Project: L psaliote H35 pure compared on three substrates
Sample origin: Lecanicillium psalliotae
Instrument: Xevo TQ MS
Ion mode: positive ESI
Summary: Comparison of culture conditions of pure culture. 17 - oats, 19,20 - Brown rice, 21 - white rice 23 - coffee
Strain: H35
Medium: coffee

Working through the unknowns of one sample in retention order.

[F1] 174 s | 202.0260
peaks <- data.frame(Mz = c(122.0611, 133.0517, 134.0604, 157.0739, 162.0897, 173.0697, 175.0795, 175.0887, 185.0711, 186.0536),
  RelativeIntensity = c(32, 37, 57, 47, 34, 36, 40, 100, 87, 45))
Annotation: Low-mass fragments fit 122.0611 C7H8NO+.

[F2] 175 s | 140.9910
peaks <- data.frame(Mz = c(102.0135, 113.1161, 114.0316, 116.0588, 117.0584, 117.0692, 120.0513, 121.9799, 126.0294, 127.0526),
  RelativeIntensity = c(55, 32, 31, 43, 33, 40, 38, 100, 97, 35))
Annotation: No confident match or formula.

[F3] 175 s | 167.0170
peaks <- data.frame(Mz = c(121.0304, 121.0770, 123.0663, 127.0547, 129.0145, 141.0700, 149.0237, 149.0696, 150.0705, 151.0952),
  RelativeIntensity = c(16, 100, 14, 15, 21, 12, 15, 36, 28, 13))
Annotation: Unassigned.

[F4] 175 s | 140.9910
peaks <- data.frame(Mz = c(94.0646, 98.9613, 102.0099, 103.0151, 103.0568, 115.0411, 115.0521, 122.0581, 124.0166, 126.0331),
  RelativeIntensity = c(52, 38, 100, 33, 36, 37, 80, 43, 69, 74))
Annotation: Unknown.

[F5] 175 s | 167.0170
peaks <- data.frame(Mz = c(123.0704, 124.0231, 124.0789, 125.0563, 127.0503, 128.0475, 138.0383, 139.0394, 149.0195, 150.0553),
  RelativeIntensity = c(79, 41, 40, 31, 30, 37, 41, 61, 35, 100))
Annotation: No confident match or formula.

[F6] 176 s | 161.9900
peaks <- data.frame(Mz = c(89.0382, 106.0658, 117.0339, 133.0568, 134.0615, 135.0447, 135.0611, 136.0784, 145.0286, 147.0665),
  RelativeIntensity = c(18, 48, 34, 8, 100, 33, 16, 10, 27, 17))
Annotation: Not annotated.

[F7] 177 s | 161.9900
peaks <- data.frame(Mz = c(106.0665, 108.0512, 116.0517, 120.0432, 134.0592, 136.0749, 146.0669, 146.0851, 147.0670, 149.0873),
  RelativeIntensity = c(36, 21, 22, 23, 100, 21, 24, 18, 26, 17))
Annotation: Not annotated.

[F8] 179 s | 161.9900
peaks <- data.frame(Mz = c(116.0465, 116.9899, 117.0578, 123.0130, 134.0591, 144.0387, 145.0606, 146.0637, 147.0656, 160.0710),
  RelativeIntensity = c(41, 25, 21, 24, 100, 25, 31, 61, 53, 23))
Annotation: No annotation.

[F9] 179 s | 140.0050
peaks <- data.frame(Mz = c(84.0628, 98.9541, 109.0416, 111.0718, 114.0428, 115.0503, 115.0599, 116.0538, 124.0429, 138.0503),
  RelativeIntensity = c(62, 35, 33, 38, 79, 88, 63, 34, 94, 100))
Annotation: Not annotated.

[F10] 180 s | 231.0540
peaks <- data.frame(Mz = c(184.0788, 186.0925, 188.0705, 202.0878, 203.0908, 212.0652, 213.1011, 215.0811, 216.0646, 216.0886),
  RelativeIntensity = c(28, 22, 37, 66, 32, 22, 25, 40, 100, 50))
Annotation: Unassigned.

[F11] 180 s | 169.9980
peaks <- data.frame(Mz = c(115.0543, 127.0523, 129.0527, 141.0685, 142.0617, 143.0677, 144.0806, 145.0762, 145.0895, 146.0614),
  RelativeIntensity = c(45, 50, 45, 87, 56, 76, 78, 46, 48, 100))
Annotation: Not annotated.

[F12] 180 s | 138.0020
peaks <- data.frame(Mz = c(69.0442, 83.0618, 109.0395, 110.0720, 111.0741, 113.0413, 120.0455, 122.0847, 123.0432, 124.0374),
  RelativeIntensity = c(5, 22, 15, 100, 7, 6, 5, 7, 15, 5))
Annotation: Unassigned.

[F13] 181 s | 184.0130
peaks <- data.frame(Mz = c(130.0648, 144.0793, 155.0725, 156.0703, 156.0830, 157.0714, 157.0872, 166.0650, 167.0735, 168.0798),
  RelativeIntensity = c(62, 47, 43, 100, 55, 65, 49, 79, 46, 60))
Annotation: Unknown.

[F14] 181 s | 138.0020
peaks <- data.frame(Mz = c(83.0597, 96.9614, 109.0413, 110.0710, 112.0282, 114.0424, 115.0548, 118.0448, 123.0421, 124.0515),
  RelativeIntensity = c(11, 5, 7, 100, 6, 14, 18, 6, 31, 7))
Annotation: No confident match or formula.

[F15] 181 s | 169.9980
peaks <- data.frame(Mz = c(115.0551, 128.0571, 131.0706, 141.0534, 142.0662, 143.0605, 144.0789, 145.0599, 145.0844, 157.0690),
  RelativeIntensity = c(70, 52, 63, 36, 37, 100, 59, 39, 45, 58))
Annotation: Unassigned.

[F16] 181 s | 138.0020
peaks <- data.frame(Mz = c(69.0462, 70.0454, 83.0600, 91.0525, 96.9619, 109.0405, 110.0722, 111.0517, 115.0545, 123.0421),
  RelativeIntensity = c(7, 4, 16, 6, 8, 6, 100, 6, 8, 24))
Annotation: No annotation.

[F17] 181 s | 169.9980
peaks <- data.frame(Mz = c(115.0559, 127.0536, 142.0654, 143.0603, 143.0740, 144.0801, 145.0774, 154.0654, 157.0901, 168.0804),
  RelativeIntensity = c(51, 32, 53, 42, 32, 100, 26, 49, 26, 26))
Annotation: No confident match or formula.

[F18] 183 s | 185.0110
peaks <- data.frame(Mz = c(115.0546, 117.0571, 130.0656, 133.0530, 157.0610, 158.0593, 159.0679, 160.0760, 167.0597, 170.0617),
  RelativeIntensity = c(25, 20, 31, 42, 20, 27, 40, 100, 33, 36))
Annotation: No annotation.

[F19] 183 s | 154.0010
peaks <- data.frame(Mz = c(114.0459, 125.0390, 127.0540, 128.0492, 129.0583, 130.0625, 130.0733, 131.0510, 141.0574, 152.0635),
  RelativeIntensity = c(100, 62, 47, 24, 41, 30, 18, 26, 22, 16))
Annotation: Unassigned.

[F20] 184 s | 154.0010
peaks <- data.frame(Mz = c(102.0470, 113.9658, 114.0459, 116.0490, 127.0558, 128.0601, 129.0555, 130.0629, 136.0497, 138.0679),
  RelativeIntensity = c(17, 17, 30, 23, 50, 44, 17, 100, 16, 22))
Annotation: Unassigned.

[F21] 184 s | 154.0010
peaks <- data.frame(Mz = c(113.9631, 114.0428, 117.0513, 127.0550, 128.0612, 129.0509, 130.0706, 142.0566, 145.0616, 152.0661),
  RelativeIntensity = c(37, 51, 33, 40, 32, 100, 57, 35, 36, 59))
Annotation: No confident match or formula.

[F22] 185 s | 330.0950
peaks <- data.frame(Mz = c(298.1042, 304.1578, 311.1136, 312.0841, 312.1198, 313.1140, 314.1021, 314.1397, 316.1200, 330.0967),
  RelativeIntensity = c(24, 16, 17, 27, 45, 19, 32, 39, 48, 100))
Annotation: Precursor loses H2O to 312.0841.

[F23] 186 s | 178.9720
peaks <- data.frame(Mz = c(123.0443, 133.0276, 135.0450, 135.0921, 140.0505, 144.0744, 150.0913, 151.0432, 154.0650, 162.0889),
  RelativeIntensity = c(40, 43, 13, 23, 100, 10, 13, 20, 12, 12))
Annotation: Not annotated.

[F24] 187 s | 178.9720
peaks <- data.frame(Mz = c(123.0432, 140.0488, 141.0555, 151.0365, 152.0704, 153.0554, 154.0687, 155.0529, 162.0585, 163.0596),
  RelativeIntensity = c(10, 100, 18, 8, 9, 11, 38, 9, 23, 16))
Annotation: Unassigned.

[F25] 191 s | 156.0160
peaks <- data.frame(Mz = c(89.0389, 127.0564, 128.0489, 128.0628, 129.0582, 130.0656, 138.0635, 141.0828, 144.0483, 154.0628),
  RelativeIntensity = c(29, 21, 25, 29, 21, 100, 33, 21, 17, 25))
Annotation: No annotation.

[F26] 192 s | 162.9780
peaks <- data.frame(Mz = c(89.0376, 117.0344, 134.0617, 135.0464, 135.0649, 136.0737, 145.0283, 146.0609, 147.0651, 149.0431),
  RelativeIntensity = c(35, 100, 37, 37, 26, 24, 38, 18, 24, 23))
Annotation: Unknown.

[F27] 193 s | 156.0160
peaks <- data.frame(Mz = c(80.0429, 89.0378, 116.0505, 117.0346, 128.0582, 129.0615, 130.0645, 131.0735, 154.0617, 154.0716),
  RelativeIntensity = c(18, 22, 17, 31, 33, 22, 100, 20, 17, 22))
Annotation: No confident match or formula.

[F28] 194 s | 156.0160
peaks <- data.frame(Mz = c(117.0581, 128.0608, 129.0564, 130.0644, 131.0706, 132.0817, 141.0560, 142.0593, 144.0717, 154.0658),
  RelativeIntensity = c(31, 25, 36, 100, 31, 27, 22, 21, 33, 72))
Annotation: Unknown.

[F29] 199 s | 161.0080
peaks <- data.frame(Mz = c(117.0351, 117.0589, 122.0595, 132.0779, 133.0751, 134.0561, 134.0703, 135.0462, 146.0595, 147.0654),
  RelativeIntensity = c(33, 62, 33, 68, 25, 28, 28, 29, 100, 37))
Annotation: Not annotated.

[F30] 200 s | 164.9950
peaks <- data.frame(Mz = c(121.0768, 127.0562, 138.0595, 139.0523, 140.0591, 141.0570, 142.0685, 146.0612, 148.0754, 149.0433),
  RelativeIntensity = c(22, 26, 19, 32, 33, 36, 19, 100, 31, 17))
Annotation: Unassigned.

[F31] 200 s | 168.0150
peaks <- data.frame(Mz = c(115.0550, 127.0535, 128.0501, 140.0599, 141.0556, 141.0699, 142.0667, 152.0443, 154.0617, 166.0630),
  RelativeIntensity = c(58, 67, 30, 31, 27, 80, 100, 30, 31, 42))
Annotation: No annotation.

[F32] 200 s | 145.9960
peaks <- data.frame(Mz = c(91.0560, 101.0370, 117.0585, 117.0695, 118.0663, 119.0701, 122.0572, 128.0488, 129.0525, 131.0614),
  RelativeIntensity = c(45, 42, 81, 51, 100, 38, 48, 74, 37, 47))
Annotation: Not annotated.

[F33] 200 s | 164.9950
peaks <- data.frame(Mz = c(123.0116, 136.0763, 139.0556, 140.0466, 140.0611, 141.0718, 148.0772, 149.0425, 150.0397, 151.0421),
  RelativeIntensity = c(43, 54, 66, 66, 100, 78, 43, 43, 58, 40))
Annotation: No annotation.

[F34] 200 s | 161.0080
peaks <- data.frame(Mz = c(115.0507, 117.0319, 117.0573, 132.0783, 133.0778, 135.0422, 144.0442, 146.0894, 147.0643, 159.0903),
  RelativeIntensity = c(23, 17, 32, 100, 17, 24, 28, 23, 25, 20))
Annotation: Unknown.
